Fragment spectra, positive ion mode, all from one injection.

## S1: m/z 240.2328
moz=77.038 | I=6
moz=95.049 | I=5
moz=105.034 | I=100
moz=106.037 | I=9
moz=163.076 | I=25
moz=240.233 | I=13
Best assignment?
The ion is C15H30NO+. A better scan would help confirm this. RT 312 s.

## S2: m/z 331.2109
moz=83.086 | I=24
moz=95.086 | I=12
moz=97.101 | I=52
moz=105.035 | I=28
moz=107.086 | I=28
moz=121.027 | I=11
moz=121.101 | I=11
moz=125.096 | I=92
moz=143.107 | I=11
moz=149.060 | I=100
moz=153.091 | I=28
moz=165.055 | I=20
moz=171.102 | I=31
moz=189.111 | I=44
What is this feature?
Best ion formula, uncertain: C13H27N6O4+. This spectrum alone may not be enough to confirm it. RT 317 s.
Peak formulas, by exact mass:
83.086 C6H11+
95.086 C7H11+
97.101 C7H13+
105.035 C7H5O+
107.086 C8H11+
121.101 C9H13+
125.096 C8H13O+

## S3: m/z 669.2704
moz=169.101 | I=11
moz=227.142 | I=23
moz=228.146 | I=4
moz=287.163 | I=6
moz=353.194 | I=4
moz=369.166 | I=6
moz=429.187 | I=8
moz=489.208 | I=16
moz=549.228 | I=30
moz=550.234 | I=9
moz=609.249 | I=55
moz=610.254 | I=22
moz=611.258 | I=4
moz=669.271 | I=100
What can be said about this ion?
Best ion formula, uncertain: C30H46NaO15+. A better scan would help confirm this. RT 318 s.
Peak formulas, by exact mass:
369.166 C20H26NaO5+
429.187 C22H30NaO7+
489.208 C24H34NaO9+ (C6H12O6 lost)
549.228 C26H38NaO11+ (C4H8O4 lost)
609.249 C28H42NaO13+ (C2H4O2 lost)

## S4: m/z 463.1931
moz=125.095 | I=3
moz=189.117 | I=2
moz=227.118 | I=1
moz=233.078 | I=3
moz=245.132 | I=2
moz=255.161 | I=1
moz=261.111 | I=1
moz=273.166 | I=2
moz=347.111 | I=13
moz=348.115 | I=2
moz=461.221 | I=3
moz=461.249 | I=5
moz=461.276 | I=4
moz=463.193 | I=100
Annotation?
Best ion formula, uncertain: C22H32NaO9+. A better scan would help confirm this. RT 319 s.
Peak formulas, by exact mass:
125.095 C6H14NaO+
233.078 C11H14NaO4+
255.161 C14H23O4+
347.111 C16H20NaO7+ (C6H12O2 lost)
463.193 C22H32NaO9+ precursor

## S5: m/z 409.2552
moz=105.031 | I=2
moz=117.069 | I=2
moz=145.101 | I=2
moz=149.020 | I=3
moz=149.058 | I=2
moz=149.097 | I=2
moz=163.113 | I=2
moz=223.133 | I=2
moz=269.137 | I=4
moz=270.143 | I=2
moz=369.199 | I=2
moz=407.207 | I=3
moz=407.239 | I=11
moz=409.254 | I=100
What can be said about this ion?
Unassigned. RT 322 s.

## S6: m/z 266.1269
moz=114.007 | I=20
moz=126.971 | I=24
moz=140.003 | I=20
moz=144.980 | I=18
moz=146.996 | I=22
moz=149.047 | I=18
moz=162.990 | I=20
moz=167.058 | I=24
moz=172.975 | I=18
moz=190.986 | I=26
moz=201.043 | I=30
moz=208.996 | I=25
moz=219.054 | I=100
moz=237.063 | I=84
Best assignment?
No confident match or formula. RT 325 s.

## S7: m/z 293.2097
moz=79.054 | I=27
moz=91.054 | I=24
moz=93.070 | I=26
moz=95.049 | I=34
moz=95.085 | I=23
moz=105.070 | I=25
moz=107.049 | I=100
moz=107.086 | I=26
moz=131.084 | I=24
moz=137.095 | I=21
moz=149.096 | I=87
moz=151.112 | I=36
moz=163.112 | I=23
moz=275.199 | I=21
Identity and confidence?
The ion is C18H29O3+. A better scan would help confirm this. RT 326 s.
Peak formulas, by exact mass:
79.054 C6H7+
91.054 C7H7+
93.070 C7H9+
95.049 C6H7O+ (C12H22O2 lost)
95.085 C7H11+ (C11H18O3 lost)
105.070 C8H9+ (C10H20O3 lost)
107.049 C7H7O+ (C11H22O2 lost)
107.086 C8H11+ (C10H18O3 lost)
149.096 C10H13O+ (C8H16O2 lost)
151.112 C10H15O+ (C8H14O2 lost)
163.112 C11H15O+ (C7H14O2 lost)
275.199 C18H27O2+ (H2O lost)

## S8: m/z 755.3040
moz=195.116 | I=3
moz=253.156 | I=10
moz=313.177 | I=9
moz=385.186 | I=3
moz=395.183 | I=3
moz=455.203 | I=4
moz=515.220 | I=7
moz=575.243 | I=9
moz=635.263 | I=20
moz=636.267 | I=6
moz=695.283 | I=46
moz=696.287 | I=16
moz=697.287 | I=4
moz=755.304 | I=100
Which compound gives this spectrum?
Precursor loses C2H4O2 to 695.283, C6H12O6 to 575.243. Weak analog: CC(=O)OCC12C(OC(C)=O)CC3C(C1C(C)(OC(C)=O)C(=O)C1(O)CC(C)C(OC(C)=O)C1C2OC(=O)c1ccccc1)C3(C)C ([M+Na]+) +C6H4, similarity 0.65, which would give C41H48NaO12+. RT 329 s.

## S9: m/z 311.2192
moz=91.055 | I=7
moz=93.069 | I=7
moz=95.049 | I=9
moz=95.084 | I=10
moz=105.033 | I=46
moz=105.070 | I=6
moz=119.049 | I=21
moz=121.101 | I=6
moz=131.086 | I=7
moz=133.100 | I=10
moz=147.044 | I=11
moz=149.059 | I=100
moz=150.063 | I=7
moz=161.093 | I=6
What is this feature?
The ion is C18H31O4+. A better scan would help confirm this. RT 330 s.
Peak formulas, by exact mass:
91.055 C7H7+
93.069 C7H9+
95.049 C6H7O+
105.033 C7H5O+
105.070 C8H9+
119.049 C8H7O+ (C10H24O3 lost)
121.101 C9H13+ (C9H18O4 lost)
131.086 C10H11+ (C8H20O4 lost)
133.100 C10H13+ (C8H18O4 lost)
147.044 C9H7O2+ (C9H24O2 lost)
149.059 C9H9O2+ (C9H22O2 lost)

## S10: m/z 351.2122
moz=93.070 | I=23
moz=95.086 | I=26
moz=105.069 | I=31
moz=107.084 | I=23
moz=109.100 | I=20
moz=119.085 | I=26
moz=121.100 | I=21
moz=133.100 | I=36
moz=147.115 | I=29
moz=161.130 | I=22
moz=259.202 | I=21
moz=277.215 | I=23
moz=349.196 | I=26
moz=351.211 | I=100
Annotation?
Precursor loses C2H2O3 to 277.215. Tentative formulas, best first: C15H31N2O7+ 0.17. RT 330 s.

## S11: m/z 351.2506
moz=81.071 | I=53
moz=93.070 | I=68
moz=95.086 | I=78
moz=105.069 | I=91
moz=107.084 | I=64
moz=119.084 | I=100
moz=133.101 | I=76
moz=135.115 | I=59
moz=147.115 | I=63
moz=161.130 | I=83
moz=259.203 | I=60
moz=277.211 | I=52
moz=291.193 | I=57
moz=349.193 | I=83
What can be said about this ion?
Best ion formula, uncertain: C21H35O4+. RT 331 s.
Peak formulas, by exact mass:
81.071 C6H9+
93.070 C7H9+
95.086 C7H11+
105.069 C8H9+
107.084 C8H11+
133.101 C10H13+

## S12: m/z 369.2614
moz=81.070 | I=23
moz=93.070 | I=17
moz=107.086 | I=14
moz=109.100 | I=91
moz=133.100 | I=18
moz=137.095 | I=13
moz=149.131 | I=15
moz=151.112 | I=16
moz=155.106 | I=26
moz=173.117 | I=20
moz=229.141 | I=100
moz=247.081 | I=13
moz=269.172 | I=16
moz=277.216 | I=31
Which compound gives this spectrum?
Best ion formula, uncertain: C21H37O5+. This ion alone may not settle the call. RT 332 s.
Peak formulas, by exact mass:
81.070 C6H9+
93.070 C7H9+
107.086 C8H11+
109.100 C8H13+
133.100 C10H13+
137.095 C9H13O+
149.131 C11H17+
151.112 C10H15O+
155.106 C9H15O2+
173.117 C9H17O3+ (C12H20O2 lost)
277.216 C18H29O2+ (C3H8O3 lost)

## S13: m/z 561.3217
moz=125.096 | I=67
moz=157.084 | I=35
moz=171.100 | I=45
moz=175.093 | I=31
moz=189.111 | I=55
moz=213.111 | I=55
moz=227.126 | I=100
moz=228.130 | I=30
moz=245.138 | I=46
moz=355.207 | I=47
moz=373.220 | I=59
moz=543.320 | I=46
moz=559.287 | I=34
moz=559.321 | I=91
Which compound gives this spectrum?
Best ion formula, uncertain: C28H49O11+. RT 333 s.
Peak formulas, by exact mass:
125.096 C8H13O+
189.111 C9H17O4+
213.111 C11H17O4+
245.138 C12H21O5+
373.220 C19H33O7+ (C9H16O4 lost)
543.320 C28H47O10+ (H2O lost)

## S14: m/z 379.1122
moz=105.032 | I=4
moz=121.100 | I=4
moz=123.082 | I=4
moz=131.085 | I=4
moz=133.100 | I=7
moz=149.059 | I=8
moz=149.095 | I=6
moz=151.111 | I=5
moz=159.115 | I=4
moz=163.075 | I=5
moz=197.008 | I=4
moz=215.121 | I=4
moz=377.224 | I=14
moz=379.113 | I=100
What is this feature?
Best ion formula, uncertain: C20H20NaO6+. A better scan would help confirm this. RT 336 s.
Peak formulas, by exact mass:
105.032 C5H6NaO+
123.082 C8H11O+
149.059 C7H10NaO2+
149.095 C8H14NaO+

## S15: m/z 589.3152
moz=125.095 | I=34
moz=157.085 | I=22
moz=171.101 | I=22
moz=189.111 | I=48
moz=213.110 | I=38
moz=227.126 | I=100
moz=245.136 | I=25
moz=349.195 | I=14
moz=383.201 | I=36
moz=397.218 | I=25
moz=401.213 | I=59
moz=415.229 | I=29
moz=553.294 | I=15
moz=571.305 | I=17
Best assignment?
Best ion formula, uncertain: C29H49O12+. This ion alone may not settle the call. RT 339 s.

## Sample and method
Sample origin: Homo sapiens
Acquired on: maXis
Study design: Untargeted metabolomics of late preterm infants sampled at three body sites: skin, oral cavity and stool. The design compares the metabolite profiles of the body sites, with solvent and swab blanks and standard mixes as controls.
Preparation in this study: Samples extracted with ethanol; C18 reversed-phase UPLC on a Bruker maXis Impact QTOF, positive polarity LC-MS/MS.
Method: C18 RP-UPLC maXis Impact positive mode
Clinical group: healthy late preterm infant
Material: oral cavity swab
